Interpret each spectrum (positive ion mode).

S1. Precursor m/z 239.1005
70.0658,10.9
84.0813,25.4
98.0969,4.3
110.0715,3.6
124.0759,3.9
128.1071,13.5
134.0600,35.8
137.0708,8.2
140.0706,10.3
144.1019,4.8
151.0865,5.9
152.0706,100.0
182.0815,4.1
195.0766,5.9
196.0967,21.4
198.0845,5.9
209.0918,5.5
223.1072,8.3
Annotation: Ion formula probably C9H16N2NaO4+. This scan alone may not settle the call. Eluted at 125 s.
Peaks: 182.0815 C9H12NO3+ (H4NNaO lost) | 152.0706 C8H10NO2+ (CH6NNaO2 lost) | 151.0865 C8H11N2O+ (CH5NaO3 lost) | 144.1019 C7H14NO2+ (C2H2NNaO2 lost) | 140.0706 C7H10NO2+ (C2H6NNaO2 lost) | 137.0708 C7H9N2O+ | 134.0600 C8H8NO+ | 128.1071 C7H14NO+ | 98.0969 C6H12N+ | 84.0813 C5H10N+ | 70.0658 C4H8N+
Chance of each structure for C9H16N2O4 [M+Na]+: 2,5-Bis(acetylamino)pentanoic acid, CC(=O)NCCCC(NC(C)=O)C(=O)O (0.07) | CC(CC(N)=O)N1CC(O)CC1C(=O)O (0.07) | none of these (0.86)

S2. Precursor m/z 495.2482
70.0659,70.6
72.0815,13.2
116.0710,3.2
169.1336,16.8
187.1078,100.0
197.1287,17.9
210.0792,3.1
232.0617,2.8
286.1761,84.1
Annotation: By mass alone: 169.1336 C9H17N2O+, 72.0815 C4H10N+, 70.0659 C4H8N+. Often a marker: 70.0659 (proline immonium); isomers are possible. Eluted at 126 s.

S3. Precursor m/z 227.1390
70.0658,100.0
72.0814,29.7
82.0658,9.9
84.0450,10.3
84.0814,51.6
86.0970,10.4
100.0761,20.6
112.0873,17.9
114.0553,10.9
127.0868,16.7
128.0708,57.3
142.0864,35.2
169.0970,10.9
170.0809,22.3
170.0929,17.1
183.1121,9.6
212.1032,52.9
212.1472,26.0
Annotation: C11H19N2O3+; most likely C11H18N2O3 as [M+H]+. No structure assigned. Class: Carboxylic acids and derivatives. Eluted at 127 s.
Peaks: 170.0809 C8H12NO3+ (C3H7N lost) | 169.0970 C8H13N2O2+ (C3H6O lost) | 142.0864 C7H12NO2+ (C4H7NO lost) | 128.0708 C6H10NO2+ (C5H9NO lost) | 127.0868 C6H11N2O+ | 114.0553 C5H8NO2+ | 100.0761 C5H10NO+ | 86.0970 C5H12N+ | 84.0814 C5H10N+ | 84.0450 C4H6NO+ | 82.0658 C5H8N+ | 72.0814 C4H10N+ | 70.0658 C4H8N+

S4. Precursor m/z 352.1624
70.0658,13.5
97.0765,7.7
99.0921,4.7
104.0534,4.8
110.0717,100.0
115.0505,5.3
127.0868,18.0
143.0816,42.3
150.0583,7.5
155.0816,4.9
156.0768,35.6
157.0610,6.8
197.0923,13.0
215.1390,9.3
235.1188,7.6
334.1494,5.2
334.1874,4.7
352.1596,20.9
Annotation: Ion formula probably C15H22N5O5+. Eluted at 128 s.
Peaks: 352.1596 precursor | 235.1188 C11H15N4O2+ | 215.1390 C10H19N2O3+ | 197.0923 C9H13N2O3+ | 157.0610 C6H9N2O3+ | 156.0768 C6H10N3O2+ | 155.0816 C7H11N2O2+ | 143.0816 C6H11N2O2+ | 127.0868 C6H11N2O+ | 115.0505 C4H7N2O2+ | 110.0717 C5H8N3+ | 99.0921 C5H11N2+ | 97.0765 C5H9N2+ | 70.0658 C4H8N+
Chance of each structure for C15H23N5O6 [M+H-H2O]+: CC(C)C(NC(=O)C(N)CC(=O)O)C(=O)NC(Cc1cnc[nH]1)C(=O)O (0.20) | none of these (0.80)

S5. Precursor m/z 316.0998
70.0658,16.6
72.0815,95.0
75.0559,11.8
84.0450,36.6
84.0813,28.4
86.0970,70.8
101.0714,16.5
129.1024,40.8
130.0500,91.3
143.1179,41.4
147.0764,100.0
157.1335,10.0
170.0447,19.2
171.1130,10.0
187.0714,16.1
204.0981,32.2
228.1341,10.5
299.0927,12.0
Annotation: Ion formula probably C11H19NNaO8+. Eluted at 130 s.
Peaks: 170.0447 C7H8NO4+ | 130.0500 C5H8NO3+ | 86.0970 C5H12N+ | 84.0813 C5H10N+ | 84.0450 C4H6NO+ | 72.0815 C4H10N+ | 70.0658 C4H8N+
Chance of each structure for C11H19NO8 [M+Na]+: N-Acetylmuramic Acid, CC(=O)NC1C(O)OC(CO)C(O)C1OC(C)C(=O)O (0.26) | CC(=O)N(C(=O)C(C)O)C1C(O)OC(CO)C(O)C1O (in silico) (0.03) | none of these (0.71)

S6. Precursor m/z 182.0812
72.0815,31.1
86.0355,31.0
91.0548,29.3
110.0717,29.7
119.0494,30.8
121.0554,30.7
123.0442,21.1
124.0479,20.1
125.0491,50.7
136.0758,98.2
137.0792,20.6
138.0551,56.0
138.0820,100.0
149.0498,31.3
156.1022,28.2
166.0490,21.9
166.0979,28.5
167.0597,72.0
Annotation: C9H12NO3+; most likely C9H11NO3 as [M+H]+. No structure assigned. Eluted at 132 s.

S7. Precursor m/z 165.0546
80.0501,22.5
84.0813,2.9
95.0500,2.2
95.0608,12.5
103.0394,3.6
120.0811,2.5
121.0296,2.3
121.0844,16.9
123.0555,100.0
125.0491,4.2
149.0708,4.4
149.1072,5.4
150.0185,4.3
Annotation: Ion formula probably C9H9O3+. This scan alone may not settle the call. Some main peaks are unassigned, so the spectrum may be mixed. Eluted at 133 s.

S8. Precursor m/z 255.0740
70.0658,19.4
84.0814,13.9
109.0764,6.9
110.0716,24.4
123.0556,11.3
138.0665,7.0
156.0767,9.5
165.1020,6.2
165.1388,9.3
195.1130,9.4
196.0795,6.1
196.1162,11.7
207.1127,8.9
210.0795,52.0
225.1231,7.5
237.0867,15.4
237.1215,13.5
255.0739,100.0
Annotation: By mass alone: 156.0767 C6H10N3O2+, 138.0665 C6H8N3O+, 123.0556 C6H7N2O+, 110.0716 C5H8N3+, 109.0764 C6H9N2+, 84.0814 C5H10N+, 70.0658 C4H8N+. Often a marker: 110.0716 (histidine immonium), 84.0814 (lysine or pipecolate immonium), 70.0658 (proline immonium); isomers are possible. Eluted at 136 s.

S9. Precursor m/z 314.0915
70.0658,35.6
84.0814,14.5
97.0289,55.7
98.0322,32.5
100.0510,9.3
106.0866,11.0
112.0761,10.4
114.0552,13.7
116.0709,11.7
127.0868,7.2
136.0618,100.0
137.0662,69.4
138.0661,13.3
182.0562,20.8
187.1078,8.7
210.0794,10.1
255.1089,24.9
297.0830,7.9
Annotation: [M+H]+ of C11H15N5O4S; a weak lead is 5'-Deoxy-5'-(methylsulfinyl)adenosine, C[S+]([O-])CC1OC(n2cnc3c(N)ncnc32)C(O)C1O or something close to it. Class: 5'-deoxyribonucleosides. Eluted at 136 s.
Peaks: 255.1089 C10H15N4O4+ (CHNS lost) | 187.1078 C8H15N2O3+ | 182.0562 C7H8N3O3+ | 136.0618 C5H6N5+ | 127.0868 C6H11N2O+ | 116.0709 C5H10NO2+ | 114.0552 C5H8NO2+ | 112.0761 C6H10NO+ | 106.0866 C4H12NO2+ | 100.0510 C3H6N3O+ | 97.0289 C5H5O2+ | 84.0814 C5H10N+ | 70.0658 C4H8N+
Chance of each structure for C11H15N5O4S [M+H]+: 5'-Deoxy-5'-(methylsulfinyl)adenosine, C[S+]([O-])CC1OC(n2cnc3c(N)ncnc32)C(O)C1O (0.33) | none of these (0.67)

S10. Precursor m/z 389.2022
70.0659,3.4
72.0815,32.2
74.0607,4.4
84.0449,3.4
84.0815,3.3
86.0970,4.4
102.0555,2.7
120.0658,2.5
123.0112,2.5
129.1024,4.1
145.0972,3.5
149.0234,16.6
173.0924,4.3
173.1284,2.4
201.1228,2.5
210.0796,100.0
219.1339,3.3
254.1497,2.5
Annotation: Ion formula probably C16H29N4O7+. Another ion of the same compound would help confirm this. Eluted at 137 s.
Peaks: 210.0796 C13H10N2O+• | 173.0924 C7H13N2O3+ | 149.0234 C8H5O3+ | 129.1024 C6H13N2O+ | 86.0970 C5H12N+ | 74.0607 C3H8NO+ | 72.0815 C4H10N+

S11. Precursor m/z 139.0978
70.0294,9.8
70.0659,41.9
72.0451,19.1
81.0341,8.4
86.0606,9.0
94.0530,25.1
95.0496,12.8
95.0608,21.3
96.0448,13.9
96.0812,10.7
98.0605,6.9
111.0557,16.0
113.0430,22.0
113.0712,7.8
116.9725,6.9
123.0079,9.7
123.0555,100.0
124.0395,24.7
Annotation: Composition C6H11N4+; not identified further. This scan alone may not settle the call. Some main peaks are unassigned, so the spectrum may be mixed. Eluted at 138 s.

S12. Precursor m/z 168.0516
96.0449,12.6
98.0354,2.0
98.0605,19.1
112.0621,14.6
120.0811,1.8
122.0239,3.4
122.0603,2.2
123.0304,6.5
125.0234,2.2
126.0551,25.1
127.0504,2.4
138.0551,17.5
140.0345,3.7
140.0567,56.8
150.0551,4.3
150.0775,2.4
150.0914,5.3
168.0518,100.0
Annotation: C5H6N5O2+; most likely C5H5N5O2 as [M+H]+. No structure assigned. Eluted at 138 s.
Peaks: 168.0518 precursor | 123.0304 C4H3N4O+ (CH3NO lost)
Chance of each structure for C5H5N5O2 [M+H]+: 8-Hydroxy-guanine, Nc1nc(=O)c2[nH]c(=O)[nH]c2[nH]1 (0.14) | none of these (0.86)

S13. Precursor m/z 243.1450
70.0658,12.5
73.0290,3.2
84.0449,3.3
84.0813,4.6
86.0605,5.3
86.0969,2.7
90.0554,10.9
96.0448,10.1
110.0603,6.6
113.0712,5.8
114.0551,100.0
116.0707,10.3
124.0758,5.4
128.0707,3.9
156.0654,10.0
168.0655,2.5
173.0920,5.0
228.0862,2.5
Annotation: Ion formula probably C10H19N4O3+. This scan alone may not settle the call. Eluted at 140 s.
Peaks: 173.0920 C7H13N2O3+ (C3H6N2 lost) | 156.0654 C7H10NO3+ (C3H9N3 lost) | 124.0758 C7H10NO+ | 116.0707 C5H10NO2+ | 114.0551 C5H8NO2+ | 113.0712 C5H9N2O+ | 110.0603 C6H8NO+ | 96.0448 C5H6NO+ | 90.0554 C3H8NO2+ | 86.0605 C4H8NO+ | 84.0813 C5H10N+ | 70.0658 C4H8N+

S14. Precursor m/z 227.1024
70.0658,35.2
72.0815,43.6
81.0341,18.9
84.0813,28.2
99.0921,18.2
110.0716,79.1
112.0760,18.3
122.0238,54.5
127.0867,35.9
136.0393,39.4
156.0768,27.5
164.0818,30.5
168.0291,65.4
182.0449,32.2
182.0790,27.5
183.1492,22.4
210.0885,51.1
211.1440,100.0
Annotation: Composition C10H15N2O4+; not identified further. This scan alone may not settle the call. Eluted at 140 s.
Peaks: 182.0449 C8H8NO4+ (C2H7N lost) | 168.0291 C7H6NO4+ (C3H9N lost) | 136.0393 C7H6NO2+ (C3H9NO2 lost) | 127.0867 C6H11N2O+ | 122.0238 C6H4NO2+ | 99.0921 C5H11N2+ | 84.0813 C5H10N+ | 81.0341 C5H5O+ | 72.0815 C4H10N+ | 70.0658 C4H8N+

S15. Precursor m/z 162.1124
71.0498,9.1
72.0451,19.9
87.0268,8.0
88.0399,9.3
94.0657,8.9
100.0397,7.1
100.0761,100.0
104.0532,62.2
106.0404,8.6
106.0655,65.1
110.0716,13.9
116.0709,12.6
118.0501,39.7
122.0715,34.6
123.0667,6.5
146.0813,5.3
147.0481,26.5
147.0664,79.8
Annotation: Composition C7H16NO3+; not identified further. Eluted at 141 s.

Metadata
Organism or sample type: Streptomyces clavuligerus
Acquired on: Q Exactive
Sample metadata: extract: methanol; genotype: nocE overexpression
Title: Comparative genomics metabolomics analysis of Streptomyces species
